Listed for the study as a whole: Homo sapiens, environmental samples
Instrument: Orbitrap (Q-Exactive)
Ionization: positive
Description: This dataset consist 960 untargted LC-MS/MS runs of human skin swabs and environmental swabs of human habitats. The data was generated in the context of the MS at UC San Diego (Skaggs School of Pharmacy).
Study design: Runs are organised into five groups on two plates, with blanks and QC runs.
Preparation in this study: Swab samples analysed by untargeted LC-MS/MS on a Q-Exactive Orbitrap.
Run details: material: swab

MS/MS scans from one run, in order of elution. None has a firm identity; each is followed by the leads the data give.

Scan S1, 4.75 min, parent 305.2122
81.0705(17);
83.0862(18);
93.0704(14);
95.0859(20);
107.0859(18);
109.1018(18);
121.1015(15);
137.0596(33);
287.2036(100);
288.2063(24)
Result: Composition C19H29O3+; not identified further. A better scan would help confirm this.

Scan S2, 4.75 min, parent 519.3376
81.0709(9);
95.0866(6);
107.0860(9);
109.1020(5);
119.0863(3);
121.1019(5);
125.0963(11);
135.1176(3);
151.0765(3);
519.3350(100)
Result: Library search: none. Formula: undetermined. Low-mass fragments fit 135.1176 C10H15+, 125.0963 C8H13O+, 121.1019 C9H13+, 119.0863 C9H11+, 109.1020 C8H13+, 107.0860 C8H11+.

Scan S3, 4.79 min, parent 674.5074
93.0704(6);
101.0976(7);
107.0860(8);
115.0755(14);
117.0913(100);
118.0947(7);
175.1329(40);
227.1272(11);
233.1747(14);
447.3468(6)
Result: Tentatively PPG (11), CC(O)COC(C)COC(C)COC(C)COC(C)COC(C)COC(C)COC(C)COC(C)COC(C)COC(C)CO (C33H68O12, [M+NH4]+). Likely class: Organooxygen compounds.
Ranked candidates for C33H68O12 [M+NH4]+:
  0.67 PPG (11), CC(O)COC(C)COC(C)COC(C)COC(C)COC(C)COC(C)COC(C)COC(C)COC(C)COC(C)CO
  0.33 something else
Peaks:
  93.0704 C7H9+
  107.0860 C8H11+
  115.0755 C6H11O2+
  117.0913 C6H13O2+
  175.1329 C9H19O3+
  227.1272 C12H19O4+
  233.1747 C12H25O4+

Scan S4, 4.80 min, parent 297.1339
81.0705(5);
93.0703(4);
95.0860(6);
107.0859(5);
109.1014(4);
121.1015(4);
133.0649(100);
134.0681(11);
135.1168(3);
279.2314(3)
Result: Likely formula C15H20O6 ([M+H]+, ion C15H21O6+).
Peaks:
  81.0705 C6H9+
  95.0860 C7H11+
  107.0859 C8H11+
  133.0649 C9H9O+

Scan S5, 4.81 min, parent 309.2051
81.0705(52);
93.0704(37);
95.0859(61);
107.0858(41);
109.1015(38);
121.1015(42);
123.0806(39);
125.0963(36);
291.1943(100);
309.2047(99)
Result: Composition C18H29O4+; not identified further. A better scan would help confirm this.

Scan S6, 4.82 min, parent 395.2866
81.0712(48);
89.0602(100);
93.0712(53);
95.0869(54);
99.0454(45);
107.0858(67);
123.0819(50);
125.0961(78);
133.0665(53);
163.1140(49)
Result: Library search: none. Formula: undetermined. Low-mass fragments fit 125.0961 C8H13O+, 107.0858 C8H11+, 89.0602 C4H9O2+. Possible markers: 89.0602 (polyethylene glycol unit).

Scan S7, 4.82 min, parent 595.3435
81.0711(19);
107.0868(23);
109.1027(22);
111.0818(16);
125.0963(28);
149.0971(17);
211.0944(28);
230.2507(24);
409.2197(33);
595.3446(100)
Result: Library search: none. Formula: undetermined. Low-mass fragments fit 125.0963 C8H13O+.

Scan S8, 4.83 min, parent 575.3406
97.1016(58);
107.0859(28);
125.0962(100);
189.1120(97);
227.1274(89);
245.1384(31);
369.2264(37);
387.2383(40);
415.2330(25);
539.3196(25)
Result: Best ion formula, uncertain: C29H51O11+.
Peaks:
  97.1016 C7H13+
  107.0859 C8H11+
  125.0962 C8H13O+
  189.1120 C9H17O4+
  227.1274 C12H19O4+
  245.1384 C12H21O5+
  369.2264 C20H33O6+
  387.2383 C20H35O7+
  415.2330 C21H35O8+

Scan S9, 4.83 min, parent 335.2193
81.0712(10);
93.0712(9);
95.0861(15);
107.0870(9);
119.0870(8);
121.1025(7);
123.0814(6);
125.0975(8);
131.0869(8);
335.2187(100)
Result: Best ion formula, uncertain: C18H32NaO4+. A better scan would help confirm this.

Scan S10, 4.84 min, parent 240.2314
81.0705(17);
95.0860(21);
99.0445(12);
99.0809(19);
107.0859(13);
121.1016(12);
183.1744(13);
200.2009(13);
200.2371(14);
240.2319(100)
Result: Best ion formula, uncertain: C15H30NO+. A better scan would help confirm this.

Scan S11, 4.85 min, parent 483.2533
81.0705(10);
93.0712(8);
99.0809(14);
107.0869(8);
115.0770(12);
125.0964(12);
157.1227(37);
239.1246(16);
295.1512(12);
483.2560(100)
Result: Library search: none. Formula: undetermined. Low-mass fragments fit 157.1227 C9H17O2+, 125.0964 C8H13O+, 99.0809 C6H11O+, 81.0705 C6H9+.

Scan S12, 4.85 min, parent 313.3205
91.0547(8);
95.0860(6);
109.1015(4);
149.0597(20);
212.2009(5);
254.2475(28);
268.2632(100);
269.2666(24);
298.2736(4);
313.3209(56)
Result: Best ion formula, uncertain: C19H41N2O+. A better scan would help confirm this.
Ranked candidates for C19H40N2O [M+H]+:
  0.43 N-[3-(dimethylamino)propyl]tetradecanamide, CCCCCCCCCCCCCC(=O)NCCCN(C)C
  0.57 something else
Peaks:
  91.0547 C7H7+
  95.0860 C7H11+
  109.1015 C8H13+
  212.2009 C13H26NO+
  254.2475 C16H32NO+ (loss of C3H9N)
  268.2632 C17H34NO+ (loss of C2H7N)
  313.3209 precursor

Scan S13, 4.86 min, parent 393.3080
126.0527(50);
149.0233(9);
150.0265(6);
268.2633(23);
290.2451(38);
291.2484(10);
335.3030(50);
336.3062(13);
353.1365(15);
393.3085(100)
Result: Likely formula C21H42N2O3 ([M+Na]+, ion C21H42N2NaO3+). This ion alone may not settle the call.
Peaks:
  126.0527 C4H9NNaO2+
  268.2633 C17H34NO+
  290.2451 C17H33NNaO+
  335.3030 C19H40N2NaO+ (loss of C2H2O2)
  393.3085 precursor

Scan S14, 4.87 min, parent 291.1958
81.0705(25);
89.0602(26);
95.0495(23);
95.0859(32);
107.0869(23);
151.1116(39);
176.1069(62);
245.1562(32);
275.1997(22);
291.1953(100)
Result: Composition C18H27O3+; not identified further.

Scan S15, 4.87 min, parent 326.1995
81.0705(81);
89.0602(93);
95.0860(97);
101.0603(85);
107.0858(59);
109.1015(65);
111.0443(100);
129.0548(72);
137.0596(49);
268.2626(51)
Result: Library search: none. Tentative formulas, best first: C14H32NO5S+ (score 0.22, explains 70%). Low-mass fragments fit 111.0443 C6H7O2+, 109.1015 C8H13+, 107.0858 C8H11+, 101.0603 C5H9O2+, 95.0860 C7H11+, 89.0602 C4H9O2+, 81.0705 C6H9+. Possible markers: 89.0602 (polyethylene glycol unit).

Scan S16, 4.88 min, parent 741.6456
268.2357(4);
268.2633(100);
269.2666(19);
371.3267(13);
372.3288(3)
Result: Best ion formula, uncertain: C42H85N4O6+.
Ranked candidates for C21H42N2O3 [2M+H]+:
  0.30 Myristamidopropyl betaine, CCCCCCCCCCCCCC(=O)NCCC[N+](C)(C)CC(=O)[O-]
  0.70 something else
Peaks:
  268.2633 C17H34NO+
  371.3267 C21H43N2O3+

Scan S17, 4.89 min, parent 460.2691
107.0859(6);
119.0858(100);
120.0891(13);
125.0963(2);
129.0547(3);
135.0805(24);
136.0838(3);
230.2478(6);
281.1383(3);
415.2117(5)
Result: Best ion formula, uncertain: C26H38NO6+. A better scan would help confirm this.
Peaks:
  107.0859 C8H11+
  119.0858 C9H11+
  135.0805 C9H11O+
  230.2478 C14H32NO+
  415.2117 C24H31O6+ (loss of C2H7N)

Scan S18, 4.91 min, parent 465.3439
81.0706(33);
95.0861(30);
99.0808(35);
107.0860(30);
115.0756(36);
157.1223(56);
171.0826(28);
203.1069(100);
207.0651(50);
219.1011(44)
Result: Best ion formula, uncertain: C24H49O8+. A better scan would help confirm this.
Ranked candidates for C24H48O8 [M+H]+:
  0.10 C=CCOCC(C)OCC(C)OCC(C)OCC(C)OCC(C)OCC(C)OCC(C)O (in silico)
  0.90 something else
Peaks:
  81.0706 C6H9+
  95.0861 C7H11+
  99.0808 C6H11O+
  107.0860 C8H11+
  115.0756 C6H11O2+
  157.1223 C9H17O2+
  203.1069 C13H15O2+
  219.1011 C13H15O3+

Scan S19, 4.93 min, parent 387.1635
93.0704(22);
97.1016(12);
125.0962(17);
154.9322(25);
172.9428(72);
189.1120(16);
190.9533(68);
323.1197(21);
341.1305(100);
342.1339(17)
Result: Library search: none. Formula: undetermined. Low-mass fragments fit 125.0962 C8H13O+, 97.1016 C7H13+, 93.0704 C7H9+.

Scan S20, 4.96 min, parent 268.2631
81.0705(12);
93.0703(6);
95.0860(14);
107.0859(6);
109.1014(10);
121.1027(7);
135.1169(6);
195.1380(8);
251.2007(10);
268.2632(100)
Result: Best ion formula, uncertain: C17H34NO+. Possibly formed in the source.

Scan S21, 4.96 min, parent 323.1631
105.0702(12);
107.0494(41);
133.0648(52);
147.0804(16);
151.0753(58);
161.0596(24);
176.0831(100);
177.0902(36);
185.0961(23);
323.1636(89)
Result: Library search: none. Tentative formulas, best first: C21H23O3+ (score 0.38, explains 82%). Low-mass fragments fit 107.0494 C7H7O+, 105.0702 C8H9+.

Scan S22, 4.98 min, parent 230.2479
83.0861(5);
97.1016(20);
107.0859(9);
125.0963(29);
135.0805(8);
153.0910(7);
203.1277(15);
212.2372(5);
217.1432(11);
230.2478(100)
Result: Composition C14H32NO+; not identified further.

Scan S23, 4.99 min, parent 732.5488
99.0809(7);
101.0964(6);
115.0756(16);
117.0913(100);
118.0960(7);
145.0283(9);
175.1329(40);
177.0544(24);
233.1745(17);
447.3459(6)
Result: Tentatively PPG (12), CC(O)COC(C)COC(C)COC(C)COC(C)COC(C)COC(C)COC(C)COC(C)COC(C)COC(C)COC(C)CO (C36H74O13, [M+NH4]+).
Ranked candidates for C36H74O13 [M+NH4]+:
  0.68 PPG (12), CC(O)COC(C)COC(C)COC(C)COC(C)COC(C)COC(C)COC(C)COC(C)COC(C)COC(C)COC(C)CO
  0.05 OCCCOCCCOCCCOCCCOCCCOCCCOCCCOCCCOCCCOCCCOCCCOCCCO
  0.27 something else
Peaks:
  99.0809 C6H11O+
  101.0964 C6H13O+
  115.0756 C6H11O2+
  117.0913 C6H13O2+
  145.0283 C9H5O2+
  175.1329 C9H19O3+
  177.0544 C10H9O3+
  233.1745 C12H25O4+

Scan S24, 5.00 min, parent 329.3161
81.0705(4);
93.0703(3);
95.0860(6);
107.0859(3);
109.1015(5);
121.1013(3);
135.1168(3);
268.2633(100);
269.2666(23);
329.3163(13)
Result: [M+H]+ of C19H40N2O2; probably N,N-dimethyl-3-(tetradecanoylamino)propan-1-amine oxide, CCCCCCCCCCCCCC(=O)NCCC[N+](C)(C)[O-] or a near isomer. Likely class: Fatty Acyls.
Ranked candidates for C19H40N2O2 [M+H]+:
  0.70 N,N-dimethyl-3-(tetradecanoylamino)propan-1-amine oxide, CCCCCCCCCCCCCC(=O)NCCC[N+](C)(C)[O-]
  0.30 something else
Peaks:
  81.0705 C6H9+
  95.0860 C7H11+
  109.1015 C8H13+
  268.2633 C17H34NO+ (loss of C2H7NO)
  329.3163 precursor

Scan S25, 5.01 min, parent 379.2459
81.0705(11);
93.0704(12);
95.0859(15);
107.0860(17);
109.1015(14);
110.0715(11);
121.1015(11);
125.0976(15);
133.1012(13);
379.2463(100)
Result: Composition C22H35O5+; not identified further. A better scan would help confirm this.

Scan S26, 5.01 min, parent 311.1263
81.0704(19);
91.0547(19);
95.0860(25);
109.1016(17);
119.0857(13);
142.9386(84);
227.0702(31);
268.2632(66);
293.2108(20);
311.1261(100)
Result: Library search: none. Formula: undetermined. Low-mass fragments fit 119.0857 C9H11+, 109.1016 C8H13+, 95.0860 C7H11+, 91.0547 C7H7+, 81.0704 C6H9+. Possible markers: 91.0547 (benzyl or tropylium).

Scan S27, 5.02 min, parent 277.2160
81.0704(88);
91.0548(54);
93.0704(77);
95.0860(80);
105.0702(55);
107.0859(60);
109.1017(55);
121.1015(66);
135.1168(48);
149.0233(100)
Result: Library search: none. Formula: undetermined. Low-mass fragments fit 135.1168 C10H15+, 121.1015 C9H13+, 109.1017 C8H13+, 107.0859 C8H11+, 105.0702 C8H9+, 95.0860 C7H11+, 93.0704 C7H9+, 91.0548 C7H7+, 81.0704 C6H9+. Possible markers: 91.0548 (benzyl or tropylium).

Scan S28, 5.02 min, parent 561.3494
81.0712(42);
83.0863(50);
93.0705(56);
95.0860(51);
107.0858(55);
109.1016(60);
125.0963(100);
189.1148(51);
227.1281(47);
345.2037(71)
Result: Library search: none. Formula: undetermined. Low-mass fragments fit 125.0963 C8H13O+, 109.1016 C8H13+, 107.0858 C8H11+, 95.0860 C7H11+, 93.0705 C7H9+, 83.0863 C6H11+.

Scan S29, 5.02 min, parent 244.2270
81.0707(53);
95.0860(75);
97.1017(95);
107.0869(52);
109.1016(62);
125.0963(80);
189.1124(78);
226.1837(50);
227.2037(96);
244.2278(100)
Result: Composition C14H30NO2+; not identified further. A better scan would help confirm this.

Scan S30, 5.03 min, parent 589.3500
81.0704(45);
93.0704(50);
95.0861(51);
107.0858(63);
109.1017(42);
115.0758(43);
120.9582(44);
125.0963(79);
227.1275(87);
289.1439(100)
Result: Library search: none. Formula: undetermined. Low-mass fragments fit 125.0963 C8H13O+, 115.0758 C6H11O2+, 109.1017 C8H13+, 107.0858 C8H11+, 95.0861 C7H11+, 93.0704 C7H9+, 81.0704 C6H9+.

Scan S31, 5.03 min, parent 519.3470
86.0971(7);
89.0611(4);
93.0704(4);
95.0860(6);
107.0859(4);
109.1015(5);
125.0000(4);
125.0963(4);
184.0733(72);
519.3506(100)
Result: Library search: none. Formula: undetermined. Low-mass fragments fit 125.0963 C8H13O+, 109.1015 C8H13+, 107.0859 C8H11+, 95.0860 C7H11+, 93.0704 C7H9+, 86.0971 C5H12N+.

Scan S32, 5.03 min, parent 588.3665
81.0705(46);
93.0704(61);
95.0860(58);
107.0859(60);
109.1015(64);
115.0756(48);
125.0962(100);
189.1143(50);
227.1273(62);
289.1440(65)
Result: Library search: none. Formula: undetermined. Low-mass fragments fit 125.0962 C8H13O+, 115.0756 C6H11O2+, 109.1015 C8H13+, 107.0859 C8H11+, 95.0860 C7H11+, 93.0704 C7H9+, 81.0705 C6H9+.

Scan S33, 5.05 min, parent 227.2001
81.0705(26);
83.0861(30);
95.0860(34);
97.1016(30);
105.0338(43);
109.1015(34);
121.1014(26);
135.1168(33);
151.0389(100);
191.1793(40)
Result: Composition C14H27O2+; not identified further.
Peaks:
  81.0705 C6H9+
  83.0861 C6H11+
  95.0860 C7H11+
  97.1016 C7H13+
  109.1015 C8H13+
  121.1014 C9H13+
  191.1793 C14H23+ (loss of 2 H2O)

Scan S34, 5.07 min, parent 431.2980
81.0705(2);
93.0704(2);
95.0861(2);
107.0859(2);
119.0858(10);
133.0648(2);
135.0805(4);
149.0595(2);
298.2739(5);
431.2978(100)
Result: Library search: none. Formula: undetermined. Low-mass fragments fit 135.0805 C9H11O+, 119.0858 C9H11+, 107.0859 C8H11+, 95.0861 C7H11+, 93.0704 C7H9+, 81.0705 C6H9+.
